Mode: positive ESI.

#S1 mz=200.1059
- 106.0654|14 <C7H8N+ loss of C6H6O>
- 107.0724|11
- 108.0437|18 <C6H6NO+ loss of C7H8>
- 109.0517|100
- 185.0817|7
- 200.1055|24 <C13H14NO+ (precursor)>
Best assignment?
[M+H]+ of C13H13NO; a weak lead is 3-(4-methylanilino)phenol, Cc1ccc(Nc2cccc(O)c2)cc1 or something close to it. Likely class: Benzene and substituted derivatives. Estimated probability 0.51. RT 5.6 min.

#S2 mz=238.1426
- 109.0647|9 <C7H9O+>
- 119.0861|5 <C9H11+>
- 121.0896|4
- 136.1112|27 <C9H14N+>
- 148.0744|18 <C9H10NO+ loss of C4H10O2>
- 150.1279|6 <C10H16N+ loss of C3H4O3>
- 178.1220|100 <C11H16NO+ loss of C2H4O2>
- 179.1235|9
- 238.1422|12 <C13H20NO3+ (precursor)>
What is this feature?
Ion C13H20NO3+, likely [M+H]+ of C13H19NO3; structure open. Estimated probability 0.86. RT 5.5 min.

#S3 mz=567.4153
- 119.0846|15 <C9H11+>
- 121.1008|23 <C9H13+>
- 133.0999|16 <C10H13+>
- 135.1155|11 <C10H15+>
- 143.0841|9 <C11H11+>
- 145.1007|27 <C11H13+>
- 147.0793|11 <C10H11O+>
- 147.1161|9 <C11H15+>
- 151.0732|11
- 157.1001|14 <C12H13+>
- 159.1153|15 <C12H15+>
- 161.1308|9 <C12H17+>
- 165.0896|60 <C10H13O2+>
- 171.1152|10 <C13H15+>
- 175.1469|10 <C13H19+>
- 181.1206|9 <C11H17O2+>
- 183.1156|8 <C14H15+>
- 185.1305|9 <C14H17+>
- 203.1420|26 <C14H19O+>
- 221.1516|100 <C14H21O2+>
- 222.1550|15
- 567.4145|26 <C40H55O2+ (precursor)>
Annotation?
Ion C40H55O2+, likely [M+H]+ of C40H54O2; structure open. Likely class: Prenol lipids. Estimated probability 0.79. RT 9.4 min.
Chance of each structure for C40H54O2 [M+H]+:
  7% Diatoxanthin, CC(C#CC1=C(C)CC(O)CC1(C)C)=CC=CC(C)=CC=CC=C(C)C=CC=C(C)C=CC1=C(C)CC(O)CC1(C)C
  3% CC(C#CC1=C(C)CCCC1(C)C)=CC=CC(C)=CC=CC=C(C)C=CC=C(C)C=CC12OC(CC1(C)C)CC2(C)O (in silico)
  90% something else

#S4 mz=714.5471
- 233.2251|4 <C17H29+>
- 250.2515|11 <C17H32N+>
- 262.2515|100 <C18H32N+>
- 263.2545|21
- 272.2577|6 <C16H34NO2+>
- 280.2615|14 <C18H34NO+>
- 504.4742|7 <C33H62NO2+>
- 516.4742|29 <C34H62NO2+>
- 517.4783|11
- 518.4880|7 <C34H64NO2+>
- 534.4855|21 <C34H64NO3+>
- 535.4879|9
- 696.5372|9 <C40H74NO8+ loss of H2O>
- 697.5381|4
Best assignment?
A weak lead: HexCer 34:2;O3, C40H75NO9, [M+H]+. Estimated probability 0.53. RT 9.9 min.

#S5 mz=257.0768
- 105.0695|18 <C8H9+>
- 110.0703|6
- 133.0281|6 <C8H5O2+>
- 133.0640|100
- 133.1008|7 <C10H13+>
- 134.0667|11
- 135.1133|5
- 147.1142|5
- 203.1756|6
- 229.0481|5 <C11H10NaO4+ loss of C2H4>
Annotation?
Tentatively 1'-Acetoxychavicol acetate, C=CC(OC(C)=O)c1ccc(OC(C)=O)cc1 (C13H14O4, [M+Na]+). Estimated probability 0.60. RT 5.7 min.
Chance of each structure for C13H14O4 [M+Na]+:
  60% 1'-Acetoxychavicol acetate, C=CC(OC(C)=O)c1ccc(OC(C)=O)cc1
  5% 4-hydroxy cinnamyl alcohol diacetate, CC(=O)OCC=Cc1ccc(OC(C)=O)cc1
  35% something else

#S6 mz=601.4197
- 121.0999|8 <C9H13+>
- 133.0997|10 <C10H13+>
- 137.0950|7 <C9H13O+>
- 145.1001|13 <C11H13+>
- 147.0785|8 <C10H11O+>
- 151.0738|11 <C9H11O2+>
- 157.1003|10 <C12H13+>
- 159.1143|8
- 163.1105|8 <C11H15O+>
- 165.0893|51 <C10H13O2+>
- 171.1155|8 <C13H15+>
- 181.1208|8 <C11H17O2+>
- 187.1462|7 <C14H19+>
- 203.1408|24 <C14H19O+>
- 221.1514|100 <C14H21O2+>
- 222.1554|16
- 287.1971|11 <C19H27O2+>
- 340.2368|9
- 352.2365|7
- 440.2876|8
- 583.4095|8 <C40H55O3+ loss of H2O>
- 601.4157|10
Identity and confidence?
Tentative composition C40H57O4+. Estimated probability 0.79. RT 9.3 min.

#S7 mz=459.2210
- 95.0859|8 <C7H11+>
- 109.1012|59 <C8H13+>
- 119.0855|16 <C9H11+>
- 121.1000|9 <C9H13+>
- 123.0804|11 <C8H11O+>
- 123.1177|8 <C9H15+>
- 127.0377|12 <C6H7O3+>
- 133.1017|28 <C10H13+>
- 135.1162|100 <C10H15+>
- 136.1192|16
- 137.0954|32 <C9H13O+>
- 149.1319|13 <C11H17+>
- 151.1118|18 <C10H15O+>
- 151.1478|24 <C11H19+>
- 153.1277|7 <C10H17O+>
- 165.1638|9 <C12H21+>
- 175.1475|62 <C13H19+>
- 191.1438|8 <C13H19O+>
- 193.1581|97 <C13H21O+>
- 194.1607|11
- 211.1683|66 <C13H23O2+>
- 212.1719|13
What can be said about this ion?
[M+H]+ of C22H34O10; a weak lead is CC1=CC(=O)CC(C)(C)C1CCC(C)OC1OC(COC(=O)CC(=O)O)C(O)C(O)C1O or something close to it. Likely class: Fatty Acyls. Estimated probability 0.68. RT 4.3 min.
Chance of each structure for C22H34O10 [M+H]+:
  68% CC1=CC(=O)CC(C)(C)C1CCC(C)OC1OC(COC(=O)CC(=O)O)C(O)C(O)C1O
  32% something else

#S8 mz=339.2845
- 67.0549|15 <C5H7+>
- 79.0534|14 <C6H7+>
- 81.0692|43 <C6H9+>
- 83.0850|12 <C6H11+>
- 93.0690|17 <C7H9+>
- 95.0849|100 <C7H11+>
- 97.0995|13 <C7H13+>
- 98.9725|10
- 107.0855|21 <C8H11+>
- 109.1005|48 <C8H13+>
- 116.9839|8
- 121.0999|23 <C9H13+>
- 123.1170|15 <C9H15+>
- 135.1146|23
- 137.1323|7 <C10H17+>
- 149.1308|10 <C11H17+>
- 187.1347|8 <C10H19O3+>
- 196.1364|20
- 205.1438|17
- 297.2057|8
- 315.2190|11
- 339.2846|46
Annotation?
Tentative composition C21H39O3+. This scan alone may not settle the call. Estimated probability 0.89. RT 8.2 min.
Chance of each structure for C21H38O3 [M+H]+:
  10% 1,2-dihydroxyhenicosa-12,15-dien-4-one, CCCCCC=CCC=CCCCCCCCC(=O)CC(O)CO
  90% something else

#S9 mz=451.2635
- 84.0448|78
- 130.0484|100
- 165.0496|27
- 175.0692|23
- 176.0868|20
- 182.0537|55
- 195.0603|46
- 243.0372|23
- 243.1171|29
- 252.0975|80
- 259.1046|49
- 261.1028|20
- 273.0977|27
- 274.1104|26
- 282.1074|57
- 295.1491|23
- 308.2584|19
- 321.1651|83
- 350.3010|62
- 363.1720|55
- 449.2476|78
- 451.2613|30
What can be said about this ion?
Tentative composition C23H40NaO7+. This scan alone may not settle the call. RT 6.7 min.

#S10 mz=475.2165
- 107.0863|32 <C8H11+>
- 121.1009|35 <C9H13+>
- 123.0803|17 <C8H11O+>
- 125.0971|13 <C8H13O+>
- 127.0377|17 <C6H7O3+>
- 133.1012|31 <C10H13+>
- 135.0798|29 <C9H11O+>
- 135.1169|16 <C10H15+>
- 137.0957|23 <C9H13O+>
- 147.1158|19 <C11H15+>
- 149.0943|94 <C10H13O+>
- 149.1317|30 <C11H17+>
- 150.1003|13
- 151.1101|38 <C10H15O+>
- 163.1125|14 <C11H15O+>
- 163.1476|43 <C12H19+>
- 173.1324|41 <C13H17+>
- 177.1631|14 <C13H21+>
- 191.1435|95 <C13H19O+>
- 192.1462|17
- 209.1524|100 <C13H21O2+>
- 210.1575|15
What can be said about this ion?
Ion C22H35O11+, likely [M+H]+ of C22H34O11; structure open. Estimated probability 0.83. RT 3.8 min.

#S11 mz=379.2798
- 81.0335|5 <C5H5O+>
- 81.0697|6 <C6H9+>
- 91.0537|6 <C7H7+>
- 93.0693|9
- 95.0486|47
- 95.0848|11
- 105.0695|7 <C8H9+>
- 107.0483|7
- 107.0843|8
- 109.1001|6
- 113.0585|100
- 114.0620|7
- 119.0844|7
- 121.0999|12
- 131.0840|9
- 133.0994|10
- 135.1156|14
- 145.0992|8
- 147.1147|8
- 159.1151|6
- 219.2079|9
- 301.2494|10
What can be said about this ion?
Ion C21H40NaO4+, likely [M+Na]+ of C21H40O4; structure open. This scan alone may not settle the call. Estimated probability 0.70. RT 8.4 min.

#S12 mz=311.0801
- 92.0498|14 <C6H6N+>
- 108.0447|27 <C6H6NO+>
- 154.0609|9 <C6H8N3O2+>
- 155.0678|7
- 156.0113|38 <C6H6NO2S+>
- 156.0766|100 <C6H10N3O2+>
- 157.0791|6
- 173.0576|6
- 218.0229|10 <C6H8N3O4S+ loss of C6H7N>
- 230.0796|5
- 245.1029|14 <C12H13N4O2+ loss of H2O2S>
- 311.0801|24 <C12H15N4O4S+ (precursor)>
Identity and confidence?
Likely Sulfadimethoxine, COc1cc(NS(=O)(=O)c2ccc(N)cc2)nc(OC)n1 (C12H14N4O4S, [M+H]+). Estimated probability 0.79. RT 4.4 min.
Chance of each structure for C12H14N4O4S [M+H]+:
  79% Sulfadimethoxine, COc1cc(NS(=O)(=O)c2ccc(N)cc2)nc(OC)n1
  9% sulphamoprine, COc1cc(OC)nc(NS(=O)(=O)c2ccc(N)cc2)n1
  5% Sulfadoxine, COc1ncnc(NS(=O)(=O)c2ccc(N)cc2)c1OC
  7% something else

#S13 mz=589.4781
- 95.0848|11 <C7H11+>
- 107.0846|7 <C8H11+>
- 109.1005|11 <C8H13+>
- 121.1002|14 <C9H13+>
- 123.1160|10 <C9H15+>
- 135.1163|15 <C10H15+>
- 147.1159|8 <C11H15+>
- 149.1309|17 <C11H17+>
- 163.1474|7 <C12H19+>
- 237.2191|9 <C16H29O+>
- 243.2077|9 <C18H27+>
- 261.2193|44 <C18H29O+>
- 262.2228|9
- 311.2552|100 <C19H35O3+>
- 312.2598|24
- 335.2563|77 <C21H35O3+>
- 336.2592|17
- 497.4318|7 <C34H57O2+ loss of C3H8O3>
- 515.4431|8 <C34H59O3+ loss of C3H6O2>
- 571.4677|40 <C37H63O4+ loss of H2O>
- 572.4719|16
- 589.4783|62 <C37H65O5+ (precursor)>
Identity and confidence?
Ion C37H65O5+, likely [M+H]+ of C37H64O5; structure open. This scan alone may not settle the call. Estimated probability 0.89. RT 9.8 min.

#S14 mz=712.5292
- 231.2095|10 <C17H27+>
- 243.2086|7 <C18H27+>
- 248.2347|13 <C17H30N+>
- 260.2352|100 <C18H30N+>
- 261.2383|23
- 278.2458|18 <C18H32NO+>
- 502.4566|6 <C33H60NO2+>
- 514.4576|16 <C34H60NO2+>
- 515.4624|6
- 516.4723|5 <C34H62NO2+>
- 532.4686|26 <C34H62NO3+>
- 533.4715|11
- 694.5212|9 <C40H72NO8+ loss of H2O>
- 695.5214|5
Annotation?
A weak lead: HexCer 34:3;O3, C40H73NO9, [M+H]+. This scan alone may not settle the call. Estimated probability 0.59. RT 9.6 min.

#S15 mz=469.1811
- 109.0289|6 <C6H5O2+>
- 175.0860|11 <C10H11N2O+>
- 191.0813|100 <C10H11N2O2+>
- 192.0843|10
- 289.1179|15 <C15H17N2O4+>
- 307.1282|59 <C15H19N2O5+>
- 308.1320|10
- 325.1388|44 <C15H21N2O6+>
- 326.1429|8
- 397.1404|6 <C21H21N2O6+ loss of H8O4>
- 415.1476|5 <C21H23N2O7+ loss of 3 H2O>
- 433.1602|7 <C21H25N2O8+ loss of 2 H2O>
- 451.1712|4 <C21H27N2O9+ loss of H2O>
Which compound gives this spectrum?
Tentative composition C21H29N2O10+. Estimated probability 0.85. RT 3.8 min.

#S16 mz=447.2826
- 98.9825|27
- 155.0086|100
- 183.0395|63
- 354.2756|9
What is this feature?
Formula candidates: C21H45NaO6P+ 0.14. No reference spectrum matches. RT 8.0 min.

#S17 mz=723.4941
- 95.0855|7 <C7H11+>
- 123.1138|7
- 148.9953|100
- 167.0051|9
- 239.2362|12 <C16H31O+>
- 313.2727|8 <C19H37O3+>
- 551.5017|80
- 552.5024|34
- 553.5078|8
- 573.4825|13
- 575.4954|19
- 576.5025|14
- 595.4667|37
- 596.4720|12
- 597.4797|48
- 598.4930|21
- 599.4969|20
- 600.5026|7
- 601.5181|22 <C37H70NaO4+>
- 720.5362|10
- 721.4731|31
- 723.4885|50 <C39H73NaO8P+ (precursor)>
Identity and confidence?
Tentative composition C39H73NaO8P+. Estimated probability 0.48. RT 9.8 min.

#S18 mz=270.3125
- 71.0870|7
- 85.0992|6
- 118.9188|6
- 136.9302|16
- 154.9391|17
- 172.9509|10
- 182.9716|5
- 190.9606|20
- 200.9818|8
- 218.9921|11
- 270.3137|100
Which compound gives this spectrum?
Composition C18H40N+; not identified further. RT 8.0 min.

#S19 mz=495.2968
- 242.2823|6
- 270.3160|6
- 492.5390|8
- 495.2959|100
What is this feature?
Tentative composition C33H39N2O2+. This scan alone may not settle the call. RT 9.8 min.

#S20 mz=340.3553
- 71.0489|1 <C4H7O+>
- 85.1023|1 <C6H13+>
- 88.0758|11 <C4H10NO+>
- 89.0790|1
- 338.3391|3
- 340.3554|100 <C22H46NO+ (precursor)>
What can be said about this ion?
Composition C22H46NO+; not identified further. This scan alone may not settle the call. Estimated probability 0.97. RT 10.0 min.
Chance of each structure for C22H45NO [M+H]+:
  10% Docosanamide, CCCCCCCCCCCCCCCCCCCCCC(N)=O
  3% 4-octadecylmorpholine, CCCCCCCCCCCCCCCCCCN1CCOCC1
  87% something else

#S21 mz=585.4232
- 119.0844|43 <C9H11+>
- 121.1001|33 <C9H13+>
- 133.0998|44 <C10H13+>
- 145.0997|76 <C11H13+>
- 147.1157|38 <C11H15+>
- 157.0994|54 <C12H13+>
- 159.1152|47 <C12H15+>
- 165.0896|49 <C10H13O2+>
- 171.1154|36 <C13H15+>
- 173.1307|33 <C13H17+>
- 175.1466|32 <C13H19+>
- 185.1312|31 <C14H17+>
- 197.1310|29 <C15H17+>
- 203.1416|29 <C14H19O+>
- 211.1455|28 <C16H19+>
- 221.1519|97 <C14H21O2+>
- 287.1966|23
- 352.2363|57
- 365.2441|24 <C25H33O2+>
- 491.3452|28
- 504.3553|100
- 505.3591|37
What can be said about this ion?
Tentative composition C40H57O3+. Estimated probability 0.55. RT 9.4 min.
Chance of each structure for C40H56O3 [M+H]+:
  14% Antheraxanthin, CC(C=CC=C(C)C=CC1=C(C)CC(O)CC1(C)C)=CC=CC=C(C)C=CC=C(C)C=CC12OC1(C)CC(O)CC2(C)C
  8% capsanthin, CC(C=CC=C(C)C=CC(=O)C1(C)CC(O)CC1(C)C)=CC=CC=C(C)C=CC=C(C)C=CC1=C(C)CC(O)CC1(C)C
  4% Flavoxanthin, CC(C=CC=C(C)C=CC1C(C)=CC(O)CC1(C)C)=CC=CC=C(C)C=CC=C(C)C1C=C2C(C)(C)CC(O)CC2(C)O1
  74% something else

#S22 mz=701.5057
- 95.0855|5 <C7H11+>
- 109.1006|6 <C8H13+>
- 183.0396|12 <C5H12O5P+>
- 239.2362|10 <C16H31O+>
- 263.2338|7 <C18H31O+>
- 313.2736|13 <C19H37O3+>
- 335.2583|4 <C21H35O3+>
- 337.2728|6 <C21H37O3+>
- 355.0701|5
- 573.4841|65
- 574.4877|25
- 575.4981|100
- 576.5036|42
- 577.5061|11
- 698.5333|9
- 699.5499|9
Annotation?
[M+H]+ of C39H73O8P; a weak lead is 1-palmitoyl-2-linoleoyl-glycero-3-phosphoethanol, CCCCCC=CCC=CCCCCCCCC(=O)OC(COC(=O)CCCCCCCCCCCCCCC)COP(=O)(O)OCC or something close to it. Likely class: Glycerophospholipids. Estimated probability 0.54. RT 10.1 min.
Chance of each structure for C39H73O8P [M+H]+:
  54% 1-palmitoyl-2-linoleoyl-glycero-3-phosphoethanol, CCCCCC=CCC=CCCCCCCCC(=O)OC(COC(=O)CCCCCCCCCCCCCCC)COP(=O)(O)OCC
  13% CCCCCC=CCC=CCCCCCCCC(=O)OCC(COP(=O)(O)OCC)OC(=O)CCCCCCCCCCCCCCC
  3% CCCCCC=CCC=CCCCCCCCC(=O)OC(COC(=O)C(C)CCCCCCCCCCCCC)COP(=O)(O)OCC
  30% something else

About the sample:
Source given for the study: food metagenome
MS platform: maXis
Material: avocado
Method: dilution 1x
Dataset: GFOP - subsets - Qemistree
